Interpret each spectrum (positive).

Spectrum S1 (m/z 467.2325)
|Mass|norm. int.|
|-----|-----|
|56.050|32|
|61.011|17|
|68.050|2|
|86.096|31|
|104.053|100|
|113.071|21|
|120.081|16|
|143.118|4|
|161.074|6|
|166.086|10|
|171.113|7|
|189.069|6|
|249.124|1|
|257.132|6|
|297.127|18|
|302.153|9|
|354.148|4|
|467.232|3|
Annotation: C22H35N4O5S+; most likely C22H34N4O5S as [M+H]+. No structure assigned. Elutes at 266 s.
Assigned peaks: 467.232 C22H35N4O5S+ (precursor) | 297.127 C14H21N2O3S+ | 171.113 C8H15N2O2+ | 166.086 C9H12NO2+ | 161.074 C6H13N2OS+ | 120.081 C8H10N+ | 113.071 C5H9N2O+ | 104.053 C4H10NS+ | 86.096 C5H12N+ | 61.011 C2H5S+ | 56.050 C3H6N+

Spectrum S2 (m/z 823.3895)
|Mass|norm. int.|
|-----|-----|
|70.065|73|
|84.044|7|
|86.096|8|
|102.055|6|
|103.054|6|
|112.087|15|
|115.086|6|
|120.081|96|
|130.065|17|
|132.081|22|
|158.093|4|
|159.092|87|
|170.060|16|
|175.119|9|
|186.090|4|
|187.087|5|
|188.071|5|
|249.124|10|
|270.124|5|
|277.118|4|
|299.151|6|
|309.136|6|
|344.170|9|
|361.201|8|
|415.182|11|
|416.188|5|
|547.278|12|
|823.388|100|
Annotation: C42H51N10O8+; most likely C42H50N10O8 as [M+H]+. No structure assigned. Elutes at 268 s.
Assigned peaks: 823.388 C42H51N10O8+ (precursor) | 344.170 C16H26NO7+ | 299.151 C16H19N4O2+ | 277.118 C14H17N2O4+ | 270.124 C15H16N3O2+ | 249.124 C13H17N2O3+ | 188.071 C11H10NO2+ | 187.087 C11H11N2O+ | 186.090 C12H12NO+ | 175.119 C6H15N4O2+ | 170.060 C11H8NO+ | 159.092 C10H11N2+ | 158.093 C6H12N3O2+ | 132.081 C9H10N+ | 130.065 C9H8N+ | 120.081 C8H10N+ | 115.086 C5H11N2O+ | 112.087 C5H10N3+ | 103.054 C8H7+ | 102.055 C4H8NO2+ | 86.096 C5H12N+ | 84.044 C4H6NO+ | 70.065 C4H8N+
Ranked candidates for C42H50N10O8 [M+H]+: N=C(N)NCCCC(NC(=O)C(Cc1c[nH]c2ccccc12)NC(=O)C(Cc1c[nH]c2ccccc12)NC(=O)C(Cc1ccccc1)NC(=O)CCC(N)C(=O)O)C(=O)O (in silico): 5% | N=C(N)NCCCC(NC(=O)C(Cc1c[nH]c2ccccc12)NC(=O)C(N)Cc1ccccc1)C(=O)NC(CCC(=O)O)C(=O)NC(Cc1c[nH]c2ccccc12)C(=O)O (in silico): 5% | other: 90%

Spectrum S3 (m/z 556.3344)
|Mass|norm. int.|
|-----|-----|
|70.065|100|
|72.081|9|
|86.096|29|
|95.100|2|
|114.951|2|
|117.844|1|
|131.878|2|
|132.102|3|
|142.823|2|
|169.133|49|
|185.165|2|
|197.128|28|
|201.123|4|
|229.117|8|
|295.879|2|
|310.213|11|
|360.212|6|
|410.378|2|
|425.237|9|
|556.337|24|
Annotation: C26H46N5O8+; most likely C26H45N5O8 as [M+H]+. No structure assigned. This scan alone may not settle the call. Elutes at 270 s.
Assigned peaks: 556.337 C26H46N5O8+ (precursor) | 360.212 C16H30N3O6+ | 310.213 C16H28N3O3+ | 229.117 C10H17N2O4+ | 197.128 C10H17N2O2+ | 169.133 C9H17N2O+ | 86.096 C5H12N+ | 72.081 C4H10N+ | 70.065 C4H8N+

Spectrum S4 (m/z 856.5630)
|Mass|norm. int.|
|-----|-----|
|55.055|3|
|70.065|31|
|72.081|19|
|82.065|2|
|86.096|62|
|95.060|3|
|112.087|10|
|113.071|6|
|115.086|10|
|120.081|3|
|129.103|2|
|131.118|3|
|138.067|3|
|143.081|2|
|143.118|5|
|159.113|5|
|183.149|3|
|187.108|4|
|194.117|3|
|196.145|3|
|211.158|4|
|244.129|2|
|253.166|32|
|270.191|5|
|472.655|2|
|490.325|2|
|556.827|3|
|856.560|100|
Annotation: By mass alone: 159.113 C7H15N2O2+, 143.118 C7H15N2O+, 131.118 C6H15N2O+, 115.086 C5H11N2O+, 113.071 C5H9N2O+, 112.087 C5H10N3+, 95.060 C5H7N2+, 86.096 C5H12N+, 72.081 C4H10N+, 70.065 C4H8N+, 55.055 C4H7+. Possible markers: 86.096 (leucine or isoleucine immonium), 70.065 (proline immonium). Elutes at 268 s.

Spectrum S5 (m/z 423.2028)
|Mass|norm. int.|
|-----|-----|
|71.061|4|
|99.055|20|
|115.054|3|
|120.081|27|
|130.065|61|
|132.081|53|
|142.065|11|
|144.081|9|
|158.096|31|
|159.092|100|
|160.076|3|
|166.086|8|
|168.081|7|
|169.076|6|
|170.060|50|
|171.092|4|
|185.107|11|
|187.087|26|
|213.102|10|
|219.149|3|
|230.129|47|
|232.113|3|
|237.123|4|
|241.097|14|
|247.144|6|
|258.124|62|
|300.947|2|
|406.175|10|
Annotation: [M+H]+ of C23H26N4O4; a weak lead is CC(NC(=O)C(N)Cc1c[nH]c2ccccc12)C(=O)NC(Cc1ccccc1)C(=O)O or something close to it. Elutes at 267 s.
Assigned peaks: 406.175 C23H24N3O4+ | 258.124 C14H16N3O2+ | 247.144 C14H19N2O2+ | 241.097 C14H13N2O2+ | 237.123 C12H17N2O3+ | 230.129 C13H16N3O+ | 213.102 C13H13N2O+ | 187.087 C11H11N2O+ | 185.107 C12H13N2+ | 171.092 C11H11N2+ | 170.060 C11H8NO+ | 169.076 C11H9N2+ | 168.081 C12H10N+ | 166.086 C9H12NO2+ | 159.092 C10H11N2+ | 158.096 C11H12N+ | 144.081 C10H10N+ | 142.065 C10H8N+ | 132.081 C9H10N+ | 130.065 C9H8N+ | 120.081 C8H10N+ | 99.055 C4H7N2O+
Ranked candidates for C23H26N4O4 [M+H]+: CC(NC(=O)C(N)Cc1c[nH]c2ccccc12)C(=O)NC(Cc1ccccc1)C(=O)O: 66% | other: 34%

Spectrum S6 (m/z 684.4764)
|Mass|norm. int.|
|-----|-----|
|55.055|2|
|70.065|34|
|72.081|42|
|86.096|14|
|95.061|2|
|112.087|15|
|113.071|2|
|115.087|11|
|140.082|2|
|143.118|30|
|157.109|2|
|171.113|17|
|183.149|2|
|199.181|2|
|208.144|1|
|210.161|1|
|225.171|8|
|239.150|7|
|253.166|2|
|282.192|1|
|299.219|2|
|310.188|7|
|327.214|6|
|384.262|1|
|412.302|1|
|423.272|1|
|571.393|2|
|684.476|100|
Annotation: By mass alone: 171.113 C8H15N2O2+, 143.118 C7H15N2O+, 115.087 C5H11N2O+, 112.087 C5H10N3+, 86.096 C5H12N+, 72.081 C4H10N+, 70.065 C4H8N+. Possible markers: 86.096 (leucine or isoleucine immonium), 70.065 (proline immonium). Elutes at 265 s.

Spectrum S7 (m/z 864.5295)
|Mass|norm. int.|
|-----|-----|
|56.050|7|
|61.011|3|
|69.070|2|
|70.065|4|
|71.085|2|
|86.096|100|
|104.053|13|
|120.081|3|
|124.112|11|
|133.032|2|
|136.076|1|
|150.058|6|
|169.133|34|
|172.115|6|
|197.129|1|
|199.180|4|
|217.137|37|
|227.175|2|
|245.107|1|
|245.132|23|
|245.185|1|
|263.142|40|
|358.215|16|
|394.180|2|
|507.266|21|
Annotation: By mass alone: 169.133 C9H17N2O+, 124.112 C8H14N+, 86.096 C5H12N+, 56.050 C3H6N+. Possible markers: 86.096 (leucine or isoleucine immonium). Elutes at 269 s.

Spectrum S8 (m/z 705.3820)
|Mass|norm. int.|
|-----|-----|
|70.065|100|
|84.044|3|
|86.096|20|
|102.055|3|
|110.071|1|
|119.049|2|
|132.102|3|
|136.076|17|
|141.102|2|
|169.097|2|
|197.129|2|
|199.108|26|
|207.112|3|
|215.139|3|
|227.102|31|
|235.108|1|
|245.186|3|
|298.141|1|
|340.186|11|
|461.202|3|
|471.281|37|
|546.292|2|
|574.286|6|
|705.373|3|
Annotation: Ion formula probably C34H53N6O10+. Elutes at 264 s.
Assigned peaks: 574.286 C28H40N5O8+ | 471.281 C22H39N4O7+ | 340.186 C16H26N3O5+ | 227.102 C10H15N2O4+ | 199.108 C9H15N2O3+ | 136.076 C8H10NO+ | 86.096 C5H12N+ | 70.065 C4H8N+

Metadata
Source: Homo sapiens
Mass spectrometer: Q Exactive
Treatment: after Trikafta
Clinical group: cystic fibrosis
Study: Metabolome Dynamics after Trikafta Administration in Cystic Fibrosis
Keywords: Cystic fibrosis, TRIKAFTA
